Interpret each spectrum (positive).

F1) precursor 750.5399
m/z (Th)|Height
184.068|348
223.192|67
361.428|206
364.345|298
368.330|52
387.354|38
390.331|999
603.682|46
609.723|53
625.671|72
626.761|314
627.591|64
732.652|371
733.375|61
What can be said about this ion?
Ion formula probably C43H77NO7P+. This scan alone may not settle the call. Some main peaks are unassigned, so the spectrum may be mixed. Retention 54.8 min.

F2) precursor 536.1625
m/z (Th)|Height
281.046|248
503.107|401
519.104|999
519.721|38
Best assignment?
Likely siloxane background ion. This scan alone may not settle the call. Retention 55.0 min.

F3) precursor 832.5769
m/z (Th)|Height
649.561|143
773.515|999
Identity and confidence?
Ion formula probably C46H84NNaO8P+. This scan alone may not settle the call. Retention 55.1 min.

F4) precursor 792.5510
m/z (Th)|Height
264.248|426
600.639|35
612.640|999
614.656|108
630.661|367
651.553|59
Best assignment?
Ion formula probably C45H79NO8P+. Some main peaks are unassigned, so the spectrum may be mixed. Retention 55.2 min.

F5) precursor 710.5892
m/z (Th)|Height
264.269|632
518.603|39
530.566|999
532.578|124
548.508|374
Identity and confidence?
Ion formula probably C42H80NO7+. This scan alone may not settle the call. Retention 55.3 min.
Peak formulas, by exact mass: 264.269 C18H34N+; 530.566 C37H72N+; 532.578 C37H74N+

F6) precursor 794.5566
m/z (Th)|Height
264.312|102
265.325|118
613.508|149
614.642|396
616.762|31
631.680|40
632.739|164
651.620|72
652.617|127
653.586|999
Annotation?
Ion formula probably C45H79NO8P+. What was isolated is the M+2 isotope of that ion. Retention 55.3 min.

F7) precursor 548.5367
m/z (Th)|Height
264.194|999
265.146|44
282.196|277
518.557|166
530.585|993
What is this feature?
Ion formula C36H70NO2+; adduct and structure open. This scan alone may not settle the call. Retention 55.4 min.

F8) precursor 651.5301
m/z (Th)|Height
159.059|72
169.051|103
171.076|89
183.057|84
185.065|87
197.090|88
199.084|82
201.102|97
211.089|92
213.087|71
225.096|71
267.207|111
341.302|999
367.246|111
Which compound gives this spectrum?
Ion formula C43H71O4+; adduct and structure open. This scan alone may not settle the call. Retention 55.4 min.

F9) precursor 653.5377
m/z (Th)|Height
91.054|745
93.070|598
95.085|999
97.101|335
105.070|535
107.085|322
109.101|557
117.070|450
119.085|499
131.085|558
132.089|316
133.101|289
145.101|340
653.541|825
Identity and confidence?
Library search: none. No formula scored well. Low-mass fragments fit 145.101 C11H13+, 133.101 C10H13+, 131.085 C10H11+, 119.085 C9H11+, 117.070 C9H9+, 109.101 C8H13+, 107.085 C8H11+, 105.070 C8H9+, 97.101 C7H13+, 95.085 C7H11+, 93.070 C7H9+, 91.054 C7H7+. Commonly read as 91.054 (benzyl or tropylium), though other structures fit. Retention 55.6 min.

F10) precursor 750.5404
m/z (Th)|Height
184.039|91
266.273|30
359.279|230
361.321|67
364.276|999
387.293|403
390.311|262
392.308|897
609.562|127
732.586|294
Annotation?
Ion formula probably C43H77NO7P+. Retention 55.9 min.
Peak formulas, by exact mass: 184.039 C11H6NO2+; 387.293 C28H37N+•; 390.311 C21H45NO3P+; 609.562 C42H73O2+

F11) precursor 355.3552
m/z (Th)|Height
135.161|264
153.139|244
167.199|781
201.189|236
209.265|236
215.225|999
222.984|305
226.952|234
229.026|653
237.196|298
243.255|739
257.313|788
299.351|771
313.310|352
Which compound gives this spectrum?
Ion formula C23H47O2+; adduct and structure open. This scan alone may not settle the call. Some main peaks are unassigned, so the spectrum may be mixed. Retention 55.9 min.

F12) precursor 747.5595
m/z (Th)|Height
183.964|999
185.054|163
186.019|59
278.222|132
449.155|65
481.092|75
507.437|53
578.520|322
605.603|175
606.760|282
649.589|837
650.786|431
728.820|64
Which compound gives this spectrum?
Tentatively the lipid PC 32:2 (C40H76NO8P, [M+NH4]+). This scan alone may not settle the call. Retention 55.9 min.
Peak formulas, by exact mass: 183.964 C2H3NO7P+; 649.589 C40H77N2O4+ (H3PO4 lost)

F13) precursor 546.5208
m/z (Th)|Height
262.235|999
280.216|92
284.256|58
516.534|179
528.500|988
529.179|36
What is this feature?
Ion formula probably C36H68NO2+. This scan alone may not settle the call. Some main peaks are unassigned, so the spectrum may be mixed. Retention 56.0 min.

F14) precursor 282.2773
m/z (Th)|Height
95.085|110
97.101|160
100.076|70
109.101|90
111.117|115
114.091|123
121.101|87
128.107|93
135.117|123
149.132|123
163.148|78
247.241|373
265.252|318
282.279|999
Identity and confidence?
Tentatively the lipid FA 18:1 amide (C18H35NO, [M+H]+). Retention 56.2 min.
Peak formulas, by exact mass: 95.085 C7H11+; 97.101 C7H13+; 100.076 C5H10NO+; 109.101 C8H13+; 111.117 C8H15+; 114.091 C6H12NO+; 121.101 C9H13+; 128.107 C7H14NO+; 135.117 C10H15+; 149.132 C11H17+; 247.241 C18H31+ (H2O + NH3 lost); 265.252 C18H33O+ (NH3 lost); 282.279 precursor

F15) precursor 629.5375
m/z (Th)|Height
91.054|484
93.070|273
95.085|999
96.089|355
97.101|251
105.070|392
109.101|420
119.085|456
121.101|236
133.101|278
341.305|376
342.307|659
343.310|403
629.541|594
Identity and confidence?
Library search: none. No formula scored well. Low-mass fragments fit 133.101 C10H13+, 121.101 C9H13+, 119.085 C9H11+, 109.101 C8H13+, 105.070 C8H9+, 97.101 C7H13+, 95.085 C7H11+, 93.070 C7H9+, 91.054 C7H7+. Commonly read as 91.054 (benzyl or tropylium), though other structures fit. Retention 56.2 min.

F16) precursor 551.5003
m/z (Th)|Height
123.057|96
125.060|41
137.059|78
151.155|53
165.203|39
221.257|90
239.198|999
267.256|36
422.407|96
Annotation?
Ion formula probably C35H67O4+. This scan alone may not settle the call. Retention 56.4 min.

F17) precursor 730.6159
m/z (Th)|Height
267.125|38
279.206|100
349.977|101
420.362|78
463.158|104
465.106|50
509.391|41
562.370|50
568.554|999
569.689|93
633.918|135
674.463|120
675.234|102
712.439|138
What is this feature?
Ion formula C42H84NO8+; adduct and structure open. This scan alone may not settle the call. Retention 56.4 min.
Peak formulas, by exact mass: 568.554 C40H72O+•

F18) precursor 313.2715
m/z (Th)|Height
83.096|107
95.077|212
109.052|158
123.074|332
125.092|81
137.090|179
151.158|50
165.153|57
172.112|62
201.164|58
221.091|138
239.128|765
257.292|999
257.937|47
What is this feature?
Ion formula C19H37O3+; adduct and structure open. This scan alone may not settle the call. Some main peaks are unassigned, so the spectrum may be mixed. Retention 56.5 min.

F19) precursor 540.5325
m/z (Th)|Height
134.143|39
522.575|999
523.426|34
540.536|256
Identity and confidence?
Ion formula probably C34H70NO3+. Some main peaks are unassigned, so the spectrum may be mixed. Retention 56.6 min.

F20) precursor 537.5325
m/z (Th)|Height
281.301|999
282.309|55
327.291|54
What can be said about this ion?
Ion formula probably C34H69N2O2+. Some main peaks are unassigned, so the spectrum may be mixed. Retention 56.9 min.

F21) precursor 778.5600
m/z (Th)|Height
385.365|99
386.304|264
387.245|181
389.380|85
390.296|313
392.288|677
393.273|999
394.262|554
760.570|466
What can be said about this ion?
Ion formula probably C45H79NO7P+. What was isolated is the M+2 isotope of that ion. Retention 56.9 min.

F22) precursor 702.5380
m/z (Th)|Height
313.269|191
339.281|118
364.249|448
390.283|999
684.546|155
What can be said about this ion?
Ion formula C39H77NO7P+; adduct and structure open. This scan alone may not settle the call. Retention 56.9 min.

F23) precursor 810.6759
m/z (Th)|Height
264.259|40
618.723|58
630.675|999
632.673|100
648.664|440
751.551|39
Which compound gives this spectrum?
Ion formula C48H92NO8+; adduct and structure open. This scan alone may not settle the call. Retention 57.0 min.

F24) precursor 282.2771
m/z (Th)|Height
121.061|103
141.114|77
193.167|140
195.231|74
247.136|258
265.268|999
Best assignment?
Ion formula C18H36NO+; adduct and structure open. This scan alone may not settle the call. Some main peaks are unassigned, so the spectrum may be mixed. Retention 57.3 min.

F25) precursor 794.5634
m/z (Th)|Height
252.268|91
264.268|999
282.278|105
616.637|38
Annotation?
Ion formula probably C45H81NO8P+. Retention 57.4 min.
Peak formulas, by exact mass: 252.268 C17H34N+; 264.268 C18H34N+; 282.278 C18H36NO+

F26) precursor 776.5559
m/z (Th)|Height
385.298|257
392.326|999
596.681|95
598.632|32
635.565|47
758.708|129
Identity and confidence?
Ion formula probably C45H79NO7P+. This scan alone may not settle the call. Retention 57.4 min.
Peak formulas, by exact mass: 385.298 C25H39NO2+•; 392.326 C25H44O3+•

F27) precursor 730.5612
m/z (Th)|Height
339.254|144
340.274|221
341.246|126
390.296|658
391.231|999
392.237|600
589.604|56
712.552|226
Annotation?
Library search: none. Ranked ion formulas (unconfirmed): C44H76NO7+ (score 0.45, explains 92%). Mass differences fit H2O to 712.552. Retention 57.4 min.

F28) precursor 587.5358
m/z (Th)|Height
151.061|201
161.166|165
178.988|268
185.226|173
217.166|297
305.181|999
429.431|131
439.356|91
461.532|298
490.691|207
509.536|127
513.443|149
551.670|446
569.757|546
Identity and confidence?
Ion formula probably C39H71O3+. This scan alone may not settle the call. Some main peaks are unassigned, so the spectrum may be mixed. Retention 57.5 min.

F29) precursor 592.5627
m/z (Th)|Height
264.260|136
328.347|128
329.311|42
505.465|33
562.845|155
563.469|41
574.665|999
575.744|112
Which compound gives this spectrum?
Ion formula C38H74NO3+; adduct and structure open. This scan alone may not settle the call. Some main peaks are unassigned, so the spectrum may be mixed. Retention 57.5 min.

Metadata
Source: Mus musculus
Acquired on: LTQ Orbitrap Velos
Study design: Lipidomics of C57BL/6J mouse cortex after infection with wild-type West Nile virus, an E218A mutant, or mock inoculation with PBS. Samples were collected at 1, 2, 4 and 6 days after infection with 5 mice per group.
This injection: method: LC-MS/MS lipidomics, positive mode, C18 150 mm; material: brain cortex; treatment: wild-type West Nile virus; strain: C57BL/6J; time: 6 days; extract: MPLEx chloroform/methanol, lipid phase
Dataset: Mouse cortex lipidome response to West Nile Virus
